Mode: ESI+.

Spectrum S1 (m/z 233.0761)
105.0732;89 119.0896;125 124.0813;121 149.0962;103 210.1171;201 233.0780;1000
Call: Best ion formula, uncertain: C11H14NaO4+. This scan alone may not settle the call. Eluted at 4.5 min.

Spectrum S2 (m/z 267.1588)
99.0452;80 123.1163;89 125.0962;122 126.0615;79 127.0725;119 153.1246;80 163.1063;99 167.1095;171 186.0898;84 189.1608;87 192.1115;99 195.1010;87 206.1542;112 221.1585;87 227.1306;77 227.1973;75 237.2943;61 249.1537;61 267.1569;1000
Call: Best ion formula, uncertain: C15H23O4+. Eluted at 4.5 min.

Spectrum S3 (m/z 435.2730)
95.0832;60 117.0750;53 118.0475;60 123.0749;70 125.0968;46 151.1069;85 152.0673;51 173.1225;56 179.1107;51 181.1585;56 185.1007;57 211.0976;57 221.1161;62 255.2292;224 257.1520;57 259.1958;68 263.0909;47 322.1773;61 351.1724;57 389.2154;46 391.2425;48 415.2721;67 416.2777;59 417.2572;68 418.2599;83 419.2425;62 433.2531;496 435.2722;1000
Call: Best ion formula, uncertain: C25H39O6+. Eluted at 4.5 min.

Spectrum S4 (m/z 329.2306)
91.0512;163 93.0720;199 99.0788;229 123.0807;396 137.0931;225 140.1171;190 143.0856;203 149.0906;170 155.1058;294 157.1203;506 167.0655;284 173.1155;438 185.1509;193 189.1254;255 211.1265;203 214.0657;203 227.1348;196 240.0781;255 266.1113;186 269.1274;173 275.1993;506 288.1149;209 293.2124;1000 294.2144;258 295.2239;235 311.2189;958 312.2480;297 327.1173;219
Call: Best ion formula, uncertain: C18H33O5+. Some main peaks are unassigned, so the spectrum may be mixed. Eluted at 4.5 min.

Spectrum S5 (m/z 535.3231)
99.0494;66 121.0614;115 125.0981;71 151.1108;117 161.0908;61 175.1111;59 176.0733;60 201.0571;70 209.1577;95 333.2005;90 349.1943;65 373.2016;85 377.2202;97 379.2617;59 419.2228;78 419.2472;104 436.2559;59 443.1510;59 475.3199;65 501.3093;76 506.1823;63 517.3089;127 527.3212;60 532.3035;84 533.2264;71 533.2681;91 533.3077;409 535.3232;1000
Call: Best ion formula, uncertain: C28H48NaO8+. Eluted at 4.5 min.

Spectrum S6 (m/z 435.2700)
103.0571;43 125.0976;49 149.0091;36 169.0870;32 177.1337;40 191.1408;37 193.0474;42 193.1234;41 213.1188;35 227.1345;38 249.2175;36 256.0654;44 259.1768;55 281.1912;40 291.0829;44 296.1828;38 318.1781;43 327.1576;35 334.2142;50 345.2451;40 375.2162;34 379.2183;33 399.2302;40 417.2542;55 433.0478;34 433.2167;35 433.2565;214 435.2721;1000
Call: Best ion formula, uncertain: C25H39O6+. This scan alone may not settle the call. Eluted at 4.5 min.

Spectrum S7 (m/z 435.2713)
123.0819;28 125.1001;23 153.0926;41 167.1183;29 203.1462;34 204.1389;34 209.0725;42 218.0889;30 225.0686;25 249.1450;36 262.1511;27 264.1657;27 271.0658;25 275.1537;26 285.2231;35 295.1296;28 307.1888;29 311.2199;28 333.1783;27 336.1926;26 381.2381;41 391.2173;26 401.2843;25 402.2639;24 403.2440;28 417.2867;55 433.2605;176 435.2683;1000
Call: Precursor loses CH4O to 403.2440, H2S to 401.2843, 3 H2O to 381.2381. Eluted at 4.5 min.

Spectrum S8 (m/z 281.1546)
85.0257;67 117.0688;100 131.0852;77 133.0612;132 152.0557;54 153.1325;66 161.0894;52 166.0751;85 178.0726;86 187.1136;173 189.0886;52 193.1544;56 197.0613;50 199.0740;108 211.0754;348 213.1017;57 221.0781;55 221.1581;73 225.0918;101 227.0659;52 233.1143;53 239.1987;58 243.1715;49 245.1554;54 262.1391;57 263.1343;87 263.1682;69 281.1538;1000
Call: Best ion formula, uncertain: C19H21O2+. This scan alone may not settle the call. Eluted at 4.5 min.

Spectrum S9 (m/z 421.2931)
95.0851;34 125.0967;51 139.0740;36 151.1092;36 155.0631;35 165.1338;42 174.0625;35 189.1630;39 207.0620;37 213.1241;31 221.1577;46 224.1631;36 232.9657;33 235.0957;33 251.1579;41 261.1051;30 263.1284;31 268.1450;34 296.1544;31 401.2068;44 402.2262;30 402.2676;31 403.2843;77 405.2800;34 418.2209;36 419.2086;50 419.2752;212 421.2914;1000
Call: Precursor loses H2O to 403.2843. Small ions: 125.0967 C8H13O+, 95.0851 C7H11+. Eluted at 4.5 min.

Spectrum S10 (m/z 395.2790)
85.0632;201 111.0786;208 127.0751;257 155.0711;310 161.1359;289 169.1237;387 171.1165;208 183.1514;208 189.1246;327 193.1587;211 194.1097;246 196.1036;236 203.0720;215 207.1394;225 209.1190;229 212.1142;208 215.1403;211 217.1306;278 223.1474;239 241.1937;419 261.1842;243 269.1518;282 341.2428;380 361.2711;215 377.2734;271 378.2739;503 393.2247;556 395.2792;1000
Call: Best ion formula, uncertain: C23H39O5+. Eluted at 4.5 min.

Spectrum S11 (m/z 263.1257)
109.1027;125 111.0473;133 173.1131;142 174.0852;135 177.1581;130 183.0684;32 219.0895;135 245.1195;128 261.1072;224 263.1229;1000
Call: Best ion formula, uncertain: C13H20NaO4+. This scan alone may not settle the call. Eluted at 4.6 min.

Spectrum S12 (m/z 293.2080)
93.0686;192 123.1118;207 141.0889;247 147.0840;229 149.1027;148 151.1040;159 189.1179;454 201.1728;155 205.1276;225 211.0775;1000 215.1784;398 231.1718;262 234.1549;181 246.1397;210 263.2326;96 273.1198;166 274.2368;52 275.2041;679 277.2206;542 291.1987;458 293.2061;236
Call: Best ion formula, uncertain: C18H29O3+. This scan alone may not settle the call. Some main peaks are unassigned, so the spectrum may be mixed. Eluted at 4.6 min.

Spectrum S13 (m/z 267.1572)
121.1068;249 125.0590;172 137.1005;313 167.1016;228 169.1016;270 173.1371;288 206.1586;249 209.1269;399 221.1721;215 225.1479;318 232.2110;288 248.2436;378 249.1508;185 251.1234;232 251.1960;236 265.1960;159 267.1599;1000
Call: Best ion formula, uncertain: C15H23O4+. This scan alone may not settle the call. Eluted at 4.6 min.

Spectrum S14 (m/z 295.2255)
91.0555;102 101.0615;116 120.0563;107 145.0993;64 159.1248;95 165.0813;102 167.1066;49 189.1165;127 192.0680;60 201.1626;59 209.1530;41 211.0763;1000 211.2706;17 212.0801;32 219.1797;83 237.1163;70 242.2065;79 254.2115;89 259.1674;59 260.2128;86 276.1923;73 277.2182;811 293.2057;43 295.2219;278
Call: Best ion formula, uncertain: C18H31O3+. This scan alone may not settle the call. Eluted at 4.6 min.

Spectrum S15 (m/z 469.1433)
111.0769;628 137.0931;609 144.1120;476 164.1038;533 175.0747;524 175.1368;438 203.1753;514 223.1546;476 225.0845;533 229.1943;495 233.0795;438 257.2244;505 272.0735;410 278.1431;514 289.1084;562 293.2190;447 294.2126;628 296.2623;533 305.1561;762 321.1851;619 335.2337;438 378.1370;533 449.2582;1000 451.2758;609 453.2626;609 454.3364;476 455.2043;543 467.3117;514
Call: Small ions: 144.1120 C6H14N3O+. Eluted at 4.6 min.

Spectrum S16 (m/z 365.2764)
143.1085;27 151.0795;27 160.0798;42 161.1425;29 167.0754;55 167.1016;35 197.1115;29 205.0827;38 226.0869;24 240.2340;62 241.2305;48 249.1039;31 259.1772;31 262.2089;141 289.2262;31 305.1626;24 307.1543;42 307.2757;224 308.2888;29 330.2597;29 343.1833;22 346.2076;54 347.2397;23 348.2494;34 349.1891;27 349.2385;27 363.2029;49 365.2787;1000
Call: Lauramidopropyl betaine, CCCCCCCCCCCC(=O)NCCC[N+](C)(C)CC(=O)[O-] or a close isomer (C19H38N2O3, [M+Na]+). Eluted at 4.6 min.

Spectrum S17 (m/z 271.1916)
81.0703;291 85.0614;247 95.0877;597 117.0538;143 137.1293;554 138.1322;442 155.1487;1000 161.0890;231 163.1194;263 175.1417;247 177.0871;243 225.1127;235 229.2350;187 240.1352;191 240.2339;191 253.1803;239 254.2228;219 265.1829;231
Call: Precursor loses H2O to 253.1803. Small ions: 117.0538 C5H9O3+, 81.0703 C6H9+. Eluted at 4.6 min.

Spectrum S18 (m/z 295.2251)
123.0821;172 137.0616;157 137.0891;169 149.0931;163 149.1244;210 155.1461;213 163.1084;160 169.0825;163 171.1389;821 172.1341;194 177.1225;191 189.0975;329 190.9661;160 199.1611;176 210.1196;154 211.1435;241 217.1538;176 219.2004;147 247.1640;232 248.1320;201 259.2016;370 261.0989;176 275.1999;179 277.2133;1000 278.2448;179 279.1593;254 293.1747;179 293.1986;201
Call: Precursor loses H2O to 277.2133. Small ions: 171.1389 C10H19O2+. Eluted at 4.6 min.

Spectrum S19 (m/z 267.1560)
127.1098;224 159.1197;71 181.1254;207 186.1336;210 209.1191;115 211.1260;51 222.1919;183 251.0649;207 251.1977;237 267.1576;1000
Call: Best ion formula, uncertain: C13H24NaO4+. This scan alone may not settle the call. Eluted at 4.7 min.

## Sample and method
Sample origin: Homo sapiens
MS platform: maXis
Preparation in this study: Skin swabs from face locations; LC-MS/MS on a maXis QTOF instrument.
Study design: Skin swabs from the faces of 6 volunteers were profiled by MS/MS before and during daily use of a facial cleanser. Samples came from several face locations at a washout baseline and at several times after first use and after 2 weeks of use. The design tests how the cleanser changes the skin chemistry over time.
Run details: treatment: Colgate facial cleanser; time: day 1, 24 hours after first use; material: facial skin swab
Data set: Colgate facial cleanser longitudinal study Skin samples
